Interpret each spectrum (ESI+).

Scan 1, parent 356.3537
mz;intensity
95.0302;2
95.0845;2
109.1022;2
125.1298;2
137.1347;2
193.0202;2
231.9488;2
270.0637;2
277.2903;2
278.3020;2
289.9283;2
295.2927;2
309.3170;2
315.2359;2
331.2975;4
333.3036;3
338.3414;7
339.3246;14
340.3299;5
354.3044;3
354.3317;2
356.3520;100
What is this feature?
Ion C22H46NO2+, likely [M+H]+ of C22H45NO2; structure open. Retention 12.8 min.

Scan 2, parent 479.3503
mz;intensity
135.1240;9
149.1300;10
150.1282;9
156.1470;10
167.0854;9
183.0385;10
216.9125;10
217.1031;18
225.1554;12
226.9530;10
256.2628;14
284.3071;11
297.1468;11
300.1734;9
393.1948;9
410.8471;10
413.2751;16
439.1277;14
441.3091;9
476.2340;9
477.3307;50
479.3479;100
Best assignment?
Low-mass fragments fit 150.1282 C10H16N+. Retention 13.4 min.

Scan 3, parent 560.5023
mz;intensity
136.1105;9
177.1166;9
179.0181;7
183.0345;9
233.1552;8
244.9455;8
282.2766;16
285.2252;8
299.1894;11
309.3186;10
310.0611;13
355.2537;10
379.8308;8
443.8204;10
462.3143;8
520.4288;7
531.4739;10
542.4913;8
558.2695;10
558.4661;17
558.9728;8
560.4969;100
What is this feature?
Ion formula probably C34H67NNaO3+. This ion alone may not settle the call. Retention 13.2 min.

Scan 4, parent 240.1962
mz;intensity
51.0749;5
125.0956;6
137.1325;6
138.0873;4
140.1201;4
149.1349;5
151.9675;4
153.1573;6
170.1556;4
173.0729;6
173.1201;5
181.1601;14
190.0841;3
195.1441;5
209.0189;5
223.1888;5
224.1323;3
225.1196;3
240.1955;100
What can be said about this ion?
Ion formula probably C14H26NO2+. This scan alone may not settle the call. Retention 13.5 min.

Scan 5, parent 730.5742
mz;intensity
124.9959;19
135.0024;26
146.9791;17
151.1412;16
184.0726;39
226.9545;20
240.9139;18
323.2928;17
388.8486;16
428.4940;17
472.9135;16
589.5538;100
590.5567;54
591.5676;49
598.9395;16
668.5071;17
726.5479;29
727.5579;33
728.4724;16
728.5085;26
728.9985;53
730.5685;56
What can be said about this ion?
Ion formula probably C41H81NO7P+. This scan alone may not settle the call. Retention 13.0 min.

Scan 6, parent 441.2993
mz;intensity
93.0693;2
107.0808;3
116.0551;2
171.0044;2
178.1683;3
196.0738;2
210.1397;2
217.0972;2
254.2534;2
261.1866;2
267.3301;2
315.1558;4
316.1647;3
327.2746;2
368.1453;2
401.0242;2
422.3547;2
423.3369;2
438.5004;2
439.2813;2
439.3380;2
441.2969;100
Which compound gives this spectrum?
Composition C26H42NaO4+; not identified further. This ion alone may not settle the call. Retention 13.6 min.

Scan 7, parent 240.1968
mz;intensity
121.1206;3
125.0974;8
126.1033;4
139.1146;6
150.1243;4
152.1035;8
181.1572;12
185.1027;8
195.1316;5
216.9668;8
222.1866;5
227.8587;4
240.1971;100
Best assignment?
Ion formula probably C14H26NO2+. This scan alone may not settle the call. Retention 13.0 min.

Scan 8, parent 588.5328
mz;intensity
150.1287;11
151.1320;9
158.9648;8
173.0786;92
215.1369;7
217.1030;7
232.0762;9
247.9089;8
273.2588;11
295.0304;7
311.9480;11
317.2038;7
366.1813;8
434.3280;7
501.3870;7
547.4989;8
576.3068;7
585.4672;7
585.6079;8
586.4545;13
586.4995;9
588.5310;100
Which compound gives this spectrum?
Ion formula probably C36H71NNaO3+. This ion alone may not settle the call. Retention 13.7 min.

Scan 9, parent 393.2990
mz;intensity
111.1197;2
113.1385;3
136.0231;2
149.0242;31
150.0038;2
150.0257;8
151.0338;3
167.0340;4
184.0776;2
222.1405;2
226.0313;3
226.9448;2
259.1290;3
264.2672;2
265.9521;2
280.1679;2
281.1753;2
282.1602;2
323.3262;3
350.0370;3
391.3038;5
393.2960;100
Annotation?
Ion formula probably C22H42NaO4+. This scan alone may not settle the call. Retention 13.3 min.

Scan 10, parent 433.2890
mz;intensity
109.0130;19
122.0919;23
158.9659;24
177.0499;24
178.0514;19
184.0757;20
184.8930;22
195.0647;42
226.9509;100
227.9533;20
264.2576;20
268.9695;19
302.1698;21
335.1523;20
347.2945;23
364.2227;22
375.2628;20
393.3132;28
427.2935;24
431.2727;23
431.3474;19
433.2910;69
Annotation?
Composition C25H41N2O2S+; not identified further. This scan alone may not settle the call. Much of the strong signal is not assigned to this ion. Retention 13.3 min.

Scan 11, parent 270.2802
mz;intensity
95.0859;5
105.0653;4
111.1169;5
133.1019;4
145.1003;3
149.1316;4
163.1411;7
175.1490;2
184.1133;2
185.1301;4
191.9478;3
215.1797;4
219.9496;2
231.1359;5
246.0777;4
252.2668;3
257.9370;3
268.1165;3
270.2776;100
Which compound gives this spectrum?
Ion formula probably C17H36NO+. This scan alone may not settle the call. Retention 13.1 min.

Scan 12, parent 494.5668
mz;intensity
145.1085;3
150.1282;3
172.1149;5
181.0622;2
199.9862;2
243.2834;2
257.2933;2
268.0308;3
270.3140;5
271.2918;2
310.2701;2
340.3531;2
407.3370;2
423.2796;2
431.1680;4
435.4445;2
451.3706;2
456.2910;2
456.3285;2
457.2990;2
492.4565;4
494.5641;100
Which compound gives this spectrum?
Ion formula probably C34H72N+. Retention 13.4 min.

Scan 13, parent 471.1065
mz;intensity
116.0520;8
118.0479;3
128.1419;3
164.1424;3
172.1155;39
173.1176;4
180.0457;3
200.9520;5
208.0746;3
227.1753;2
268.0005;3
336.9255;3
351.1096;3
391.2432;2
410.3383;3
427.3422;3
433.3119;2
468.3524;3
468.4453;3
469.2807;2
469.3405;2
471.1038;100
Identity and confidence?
Low-mass fragments fit 128.1419 C8H18N+, 118.0479 C4H8NO3+. Retention 12.9 min.

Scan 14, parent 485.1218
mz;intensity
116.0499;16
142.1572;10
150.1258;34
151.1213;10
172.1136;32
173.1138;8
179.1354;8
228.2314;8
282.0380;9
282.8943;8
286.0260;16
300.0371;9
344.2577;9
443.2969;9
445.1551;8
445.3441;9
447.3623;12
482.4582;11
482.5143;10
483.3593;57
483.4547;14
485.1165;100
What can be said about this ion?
Precursor loses C8H13NO5 to 282.0380. Low-mass fragments fit 142.1572 C9H20N+. Retention 13.1 min.

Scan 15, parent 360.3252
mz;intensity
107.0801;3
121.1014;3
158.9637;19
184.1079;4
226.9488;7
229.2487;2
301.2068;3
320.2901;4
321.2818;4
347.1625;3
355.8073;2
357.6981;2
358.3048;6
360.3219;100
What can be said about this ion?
Ion formula probably C22H43NNaO+. This ion alone may not settle the call. Retention 13.1 min.

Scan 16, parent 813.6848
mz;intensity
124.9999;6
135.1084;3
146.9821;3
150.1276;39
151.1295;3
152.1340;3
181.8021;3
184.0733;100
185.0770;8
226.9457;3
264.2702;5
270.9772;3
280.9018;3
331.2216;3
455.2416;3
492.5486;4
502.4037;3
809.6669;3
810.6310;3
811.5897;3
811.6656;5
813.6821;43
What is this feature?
Ion C47H94N2O6P+, likely [M+H]+ of C47H93N2O6P; structure open. Retention 13.4 min.
Assigned peaks: m/z 124.9999 C2H6O4P+; m/z 150.1276 C10H16N+; m/z 264.2702 C18H34N+; m/z 813.6821 precursor

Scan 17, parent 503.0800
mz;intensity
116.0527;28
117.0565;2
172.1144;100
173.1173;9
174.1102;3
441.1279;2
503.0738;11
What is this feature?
Ranked ion formulas (unconfirmed): C19H23N2O10S2+ (score 0.16, explains 66%). Retention 13.1 min.

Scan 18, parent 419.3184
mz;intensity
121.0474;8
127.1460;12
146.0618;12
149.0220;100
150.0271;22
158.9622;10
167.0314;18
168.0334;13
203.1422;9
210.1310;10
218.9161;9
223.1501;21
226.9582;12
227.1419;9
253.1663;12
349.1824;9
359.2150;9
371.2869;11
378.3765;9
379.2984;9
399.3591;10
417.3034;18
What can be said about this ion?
Ion formula probably C26H43O4+. Retention 13.6 min.

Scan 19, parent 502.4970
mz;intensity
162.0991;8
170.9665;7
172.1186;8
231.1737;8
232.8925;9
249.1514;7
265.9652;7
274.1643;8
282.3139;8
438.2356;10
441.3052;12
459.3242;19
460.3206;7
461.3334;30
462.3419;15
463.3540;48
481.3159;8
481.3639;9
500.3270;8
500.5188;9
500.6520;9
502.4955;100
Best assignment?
Ion formula probably C32H65NNaO+. This ion alone may not settle the call. Retention 13.5 min.

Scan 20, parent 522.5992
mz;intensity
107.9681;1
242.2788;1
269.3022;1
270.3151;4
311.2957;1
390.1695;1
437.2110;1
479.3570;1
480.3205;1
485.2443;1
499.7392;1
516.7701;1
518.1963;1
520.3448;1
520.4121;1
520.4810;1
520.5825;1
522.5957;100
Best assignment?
Composition C36H76N+; not identified further. Retention 12.8 min.

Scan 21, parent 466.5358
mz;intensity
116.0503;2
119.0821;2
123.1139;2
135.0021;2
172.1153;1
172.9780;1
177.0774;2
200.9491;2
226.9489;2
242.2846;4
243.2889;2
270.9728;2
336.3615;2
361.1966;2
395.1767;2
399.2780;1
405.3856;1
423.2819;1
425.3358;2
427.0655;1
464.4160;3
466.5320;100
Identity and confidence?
Ion formula probably C32H68N+. Retention 13.2 min.

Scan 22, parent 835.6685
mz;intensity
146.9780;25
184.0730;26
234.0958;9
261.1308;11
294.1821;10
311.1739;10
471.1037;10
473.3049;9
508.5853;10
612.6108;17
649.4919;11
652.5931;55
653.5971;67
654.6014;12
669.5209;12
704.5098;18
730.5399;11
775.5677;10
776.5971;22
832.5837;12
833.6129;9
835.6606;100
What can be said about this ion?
A weak lead: SM 42:2;O2, C47H93N2O6P, [M+Na]+. Retention 13.0 min.
Assigned peaks: m/z 508.5853 C35H74N+; m/z 649.4919 C37H71NaO5P+; m/z 776.5971 C44H84NNaO6P+; m/z 835.6606 precursor

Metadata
Sample origin: Streptococcus sobrinus
Instrument: maXis
Preparation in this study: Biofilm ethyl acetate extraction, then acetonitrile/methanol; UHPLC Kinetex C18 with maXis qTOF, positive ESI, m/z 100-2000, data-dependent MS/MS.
Sample: material: biofilm extract
Study: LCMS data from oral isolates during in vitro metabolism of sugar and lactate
